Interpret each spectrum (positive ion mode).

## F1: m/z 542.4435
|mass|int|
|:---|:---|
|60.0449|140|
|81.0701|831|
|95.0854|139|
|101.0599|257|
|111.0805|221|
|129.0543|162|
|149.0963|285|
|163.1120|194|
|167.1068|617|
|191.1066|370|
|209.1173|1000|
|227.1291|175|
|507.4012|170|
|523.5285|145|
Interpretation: Ion C31H60NO6+, likely [M+NH4]+ of C31H56O6; structure open. A better scan would help confirm this. tR 6.2 min.
Peak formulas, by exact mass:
227.1291: C12H19O4+
209.1173: C12H17O3+
191.1066: C12H15O2+
167.1068: C10H15O2+
163.1120: C11H15O+
149.0963: C10H13O+
129.0543: C6H9O3+
111.0805: C7H11O+
101.0599: C5H9O2+
95.0854: C7H11+
81.0701: C6H9+

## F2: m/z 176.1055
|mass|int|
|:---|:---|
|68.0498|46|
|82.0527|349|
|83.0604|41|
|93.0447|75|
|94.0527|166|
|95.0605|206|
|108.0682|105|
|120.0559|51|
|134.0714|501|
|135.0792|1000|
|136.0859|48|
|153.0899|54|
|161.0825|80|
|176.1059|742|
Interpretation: Low-mass fragments fit 134.0714 C7H8N3+. tR 6.2 min.

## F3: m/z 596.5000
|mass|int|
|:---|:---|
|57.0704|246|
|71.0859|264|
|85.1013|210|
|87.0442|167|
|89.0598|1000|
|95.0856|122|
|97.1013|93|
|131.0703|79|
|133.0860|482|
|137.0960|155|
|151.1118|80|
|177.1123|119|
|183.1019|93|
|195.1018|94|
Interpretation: Low-mass fragments fit 97.1013 C7H13+, 95.0856 C7H11+, 89.0598 C4H9O2+, 87.0442 C4H7O2+, 85.1013 C6H13+, 71.0859 C5H11+, 57.0704 C4H9+. tR 6.2 min.

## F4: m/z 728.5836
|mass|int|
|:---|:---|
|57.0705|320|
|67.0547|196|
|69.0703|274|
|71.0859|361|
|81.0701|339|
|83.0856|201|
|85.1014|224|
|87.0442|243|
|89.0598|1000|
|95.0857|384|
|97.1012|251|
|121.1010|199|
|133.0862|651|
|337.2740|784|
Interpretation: Ion C38H82NO11+, likely [M+NH4]+ of C38H78O11; structure open. Likely class: Organooxygen compounds. A better scan would help confirm this. tR 6.2 min.
Peak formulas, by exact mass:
337.2740: C21H37O3+
97.1012: C7H13+
95.0857: C7H11+
87.0442: C4H7O2+
85.1014: C6H13+
83.0856: C6H11+
81.0701: C6H9+
71.0859: C5H11+
69.0703: C5H9+
67.0547: C5H7+
57.0705: C4H9+
Chance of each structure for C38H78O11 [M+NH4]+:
CCCCCCCCCCCCCCCCCCOCCOCCOCCOCCOCCOCCOCCOCCOCCOCCO 9%
CCCCCCCCCCCCCCOCC(C)OCC(C)OCC(C)OCC(C)OCCOCCOCCOCCOCCOCCO 8%
CCCCCCCCCCCCCCCOCC(C)OCC(C)OCC(C)OCCOCCOCCOCCOCCOCCOCCO 4%
CCCCCCCCCCCCOCC(C)OCC(C)OCC(C)OCC(C)OCC(C)OCC(C)OCCOCCOCCOCCO 4%
CCCCCCCCCCCCCCCCOCC(C)OCC(C)OCCOCCOCCOCCOCCOCCOCCOCCO (in silico) 3%
none of these 72%

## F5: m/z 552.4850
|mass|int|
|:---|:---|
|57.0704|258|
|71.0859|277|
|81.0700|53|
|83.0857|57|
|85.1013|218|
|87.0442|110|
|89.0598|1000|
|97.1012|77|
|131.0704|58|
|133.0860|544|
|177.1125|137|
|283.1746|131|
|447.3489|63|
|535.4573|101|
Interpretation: [M+NH4]+ of C30H62O7; a weak lead is CCCCCCCCCCCCCCCCCCOCCOCCOCCOCCOCCOCCO or something close to it. Likely class: Organooxygen compounds. tR 6.2 min.
Peak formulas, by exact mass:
535.4573: C30H63O7+ (NH3 lost)
283.1746: C12H27O7+
131.0704: C6H11O3+
97.1012: C7H13+
87.0442: C4H7O2+
85.1013: C6H13+
83.0857: C6H11+
81.0700: C6H9+
71.0859: C5H11+
57.0704: C4H9+
Chance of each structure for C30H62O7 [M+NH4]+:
CCCCCCCCCCCCCCCCCCOCCOCCOCCOCCOCCOCCO 66%
none of these 34%

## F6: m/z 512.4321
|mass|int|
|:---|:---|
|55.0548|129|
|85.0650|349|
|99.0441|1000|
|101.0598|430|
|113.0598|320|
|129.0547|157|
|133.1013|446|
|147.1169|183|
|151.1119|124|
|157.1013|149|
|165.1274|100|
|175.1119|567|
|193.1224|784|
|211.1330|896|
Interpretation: Ion C30H58NO5+, likely [M+NH4]+ of C30H54O5; structure open. tR 6.2 min.
Peak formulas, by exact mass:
211.1330: C12H19O3+
193.1224: C12H17O2+
175.1119: C12H15O+
165.1274: C11H17O+
157.1013: C12H13+
151.1119: C10H15O+
147.1169: C11H15+
129.0547: C6H9O3+
113.0598: C6H9O2+
101.0598: C5H9O2+
99.0441: C5H7O2+
85.0650: C5H9O+
55.0548: C4H7+

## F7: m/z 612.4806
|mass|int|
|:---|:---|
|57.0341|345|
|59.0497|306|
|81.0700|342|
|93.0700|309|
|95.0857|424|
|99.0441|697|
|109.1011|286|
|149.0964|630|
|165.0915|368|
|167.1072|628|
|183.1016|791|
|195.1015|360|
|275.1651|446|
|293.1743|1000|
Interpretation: Best ion formula, uncertain: C35H66NO7+. tR 6.3 min.
Peak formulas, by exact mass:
293.1743: C17H25O4+
275.1651: C17H23O3+
195.1015: C11H15O3+
183.1016: C10H15O3+
167.1072: C10H15O2+
165.0915: C10H13O2+
149.0964: C10H13O+
109.1011: C8H13+
99.0441: C5H7O2+
95.0857: C7H11+
93.0700: C7H9+
81.0700: C6H9+
59.0497: C3H7O+
57.0341: C3H5O+

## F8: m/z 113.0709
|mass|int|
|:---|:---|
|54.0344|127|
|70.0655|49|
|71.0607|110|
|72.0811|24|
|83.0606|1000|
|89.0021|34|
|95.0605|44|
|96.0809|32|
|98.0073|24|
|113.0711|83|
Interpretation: Ion C5H9N2O+, likely [M+H]+ of C5H8N2O; structure open. tR 6.3 min.
Peak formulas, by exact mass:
113.0711: C5H9N2O+ (precursor)
95.0605: C5H7N2+ (H2O lost)
83.0606: C4H7N2+ (CH2O lost)
71.0607: C3H7N2+ (C2H2O lost)
70.0655: C4H8N+ (HNCO lost)
54.0344: C3H4N+ (C2H5NO lost)

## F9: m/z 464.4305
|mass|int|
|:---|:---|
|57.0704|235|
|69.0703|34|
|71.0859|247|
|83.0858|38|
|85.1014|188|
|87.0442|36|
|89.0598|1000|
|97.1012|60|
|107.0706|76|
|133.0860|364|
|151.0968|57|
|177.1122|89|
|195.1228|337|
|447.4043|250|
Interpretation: [M+NH4]+ of C26H54O5; a weak lead is 2-[2-[2-(2-octadecoxyethoxy)ethoxy]ethoxy]ethanol, CCCCCCCCCCCCCCCCCCOCCOCCOCCOCCO or something close to it. Likely class: Organooxygen compounds. tR 6.3 min.
Peak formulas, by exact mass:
447.4043: C26H55O5+ (NH3 lost)
195.1228: C8H19O5+
151.0968: C6H15O4+
107.0706: C4H11O3+
97.1012: C7H13+
85.1014: C6H13+
71.0859: C5H11+
57.0704: C4H9+
Chance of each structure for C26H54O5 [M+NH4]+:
2-[2-[2-(2-octadecoxyethoxy)ethoxy]ethoxy]ethanol, CCCCCCCCCCCCCCCCCCOCCOCCOCCOCCO 68%
none of these 32%

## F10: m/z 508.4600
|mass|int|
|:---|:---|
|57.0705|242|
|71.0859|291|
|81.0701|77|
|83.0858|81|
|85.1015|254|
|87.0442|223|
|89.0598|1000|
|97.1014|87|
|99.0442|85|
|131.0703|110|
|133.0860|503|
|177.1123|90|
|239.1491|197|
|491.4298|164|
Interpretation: Ion C28H62NO6+, likely [M+NH4]+ of C28H58O6; structure open. Likely class: Organooxygen compounds. tR 6.3 min.
Peak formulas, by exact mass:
491.4298: C28H59O6+ (NH3 lost)
239.1491: C10H23O6+
131.0703: C6H11O3+
99.0442: C5H7O2+
97.1014: C7H13+
87.0442: C4H7O2+
85.1015: C6H13+
83.0858: C6H11+
81.0701: C6H9+
71.0859: C5H11+
57.0705: C4H9+
Chance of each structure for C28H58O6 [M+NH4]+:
2-[2-[2-[2-(2-octadecoxyethoxy)ethoxy]ethoxy]ethoxy]ethanol, CCCCCCCCCCCCCCCCCCOCCOCCOCCOCCOCCO 49%
none of these 51%

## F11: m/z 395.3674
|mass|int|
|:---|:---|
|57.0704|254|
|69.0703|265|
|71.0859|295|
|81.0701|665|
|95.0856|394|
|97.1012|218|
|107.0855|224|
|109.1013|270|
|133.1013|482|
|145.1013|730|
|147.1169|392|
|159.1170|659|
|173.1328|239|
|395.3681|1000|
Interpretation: Ion C29H47+, likely [M+H-2H2O]+ of C29H50O2; structure open. Likely class: Steroids and steroid derivatives. tR 6.3 min.
Peak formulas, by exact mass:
395.3681: C29H47+ (precursor)
173.1328: C13H17+
159.1170: C12H15+
147.1169: C11H15+
145.1013: C11H13+
109.1013: C8H13+
107.0855: C8H11+
97.1012: C7H13+
95.0856: C7H11+
81.0701: C6H9+
71.0859: C5H11+
69.0703: C5H9+
57.0704: C4H9+

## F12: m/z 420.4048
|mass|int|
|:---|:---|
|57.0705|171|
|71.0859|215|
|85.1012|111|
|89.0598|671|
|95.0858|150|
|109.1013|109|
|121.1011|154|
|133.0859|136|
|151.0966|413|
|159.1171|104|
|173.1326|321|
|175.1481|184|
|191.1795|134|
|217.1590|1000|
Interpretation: Ion C24H54NO4+, likely [M+NH4]+ of C24H50O4; structure open. Likely class: Organooxygen compounds. tR 6.3 min.
Peak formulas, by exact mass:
191.1795: C14H23+
175.1481: C13H19+
151.0966: C6H15O4+
109.1013: C8H13+
95.0858: C7H11+
85.1012: C6H13+
71.0859: C5H11+
57.0705: C4H9+
Chance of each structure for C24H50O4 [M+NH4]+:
2-[2-(2-octadecoxyethoxy)ethoxy]ethanol, CCCCCCCCCCCCCCCCCCOCCOCCOCCO 43%
none of these 57%

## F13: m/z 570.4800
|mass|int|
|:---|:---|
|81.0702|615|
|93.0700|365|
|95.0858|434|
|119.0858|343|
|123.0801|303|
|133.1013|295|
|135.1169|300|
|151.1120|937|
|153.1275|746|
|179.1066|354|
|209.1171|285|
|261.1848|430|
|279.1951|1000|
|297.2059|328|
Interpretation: Low-mass fragments fit 151.1120 C10H15O+, 135.1169 C10H15+, 119.0858 C9H11+, 95.0858 C7H11+, 93.0700 C7H9+, 81.0702 C6H9+. tR 6.3 min.

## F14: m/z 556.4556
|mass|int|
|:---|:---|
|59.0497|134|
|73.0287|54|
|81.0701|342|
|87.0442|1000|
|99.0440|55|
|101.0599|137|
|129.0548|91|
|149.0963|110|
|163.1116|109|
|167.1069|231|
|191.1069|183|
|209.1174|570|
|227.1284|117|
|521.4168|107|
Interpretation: Ion C32H62NO6+, likely [M+NH4]+ of C32H58O6; structure open. tR 6.3 min.
Peak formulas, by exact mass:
227.1284: C12H19O4+
209.1174: C12H17O3+
191.1069: C12H15O2+
167.1069: C10H15O2+
163.1116: C11H15O+
149.0963: C10H13O+
129.0548: C6H9O3+
101.0599: C5H9O2+
99.0440: C5H7O2+
87.0442: C4H7O2+
81.0701: C6H9+
73.0287: C3H5O2+
59.0497: C3H7O+

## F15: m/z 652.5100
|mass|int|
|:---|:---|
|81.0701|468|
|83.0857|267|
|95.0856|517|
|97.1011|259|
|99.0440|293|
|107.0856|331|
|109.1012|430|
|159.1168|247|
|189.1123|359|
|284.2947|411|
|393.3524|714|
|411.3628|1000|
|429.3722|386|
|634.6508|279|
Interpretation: Low-mass fragments fit 159.1168 C12H15+, 109.1012 C8H13+, 107.0856 C8H11+, 97.1011 C7H13+, 95.0856 C7H11+, 83.0857 C6H11+, 81.0701 C6H9+. Candidate ion formulas, none certain: C45H66NO2+ 0.26. tR 6.4 min.

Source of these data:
Species: Homo sapiens
Acquired on: Q Exactive
Study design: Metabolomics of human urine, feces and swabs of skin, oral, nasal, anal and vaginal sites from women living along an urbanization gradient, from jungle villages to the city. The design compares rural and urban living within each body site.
Extract: ethanol-water (9:1)
Method: C18 positive ESI, Q Exactive
Clinical group: healthy
Material: nasal cavity
Dataset: Amerindians UrbanizationGradient
